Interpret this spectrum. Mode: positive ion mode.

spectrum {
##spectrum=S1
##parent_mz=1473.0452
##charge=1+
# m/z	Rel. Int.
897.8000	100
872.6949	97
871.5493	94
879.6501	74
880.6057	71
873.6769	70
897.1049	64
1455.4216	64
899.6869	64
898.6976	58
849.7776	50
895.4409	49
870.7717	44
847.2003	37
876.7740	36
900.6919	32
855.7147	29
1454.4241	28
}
Best ion formula, uncertain: C81H152NO17P2+. Another ion of the same compound would help confirm this. Some main peaks are unassigned, so the spectrum may be mixed. tR 66.8 min.

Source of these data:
Source: Homo sapiens
Acquired on: LTQ Orbitrap Velos
Run details: treatment: mock infection (control); material: primary lung fibroblasts; time: 0 h; method: lipidomics LC-MS/MS, HSST3 column, positive mode
Dataset: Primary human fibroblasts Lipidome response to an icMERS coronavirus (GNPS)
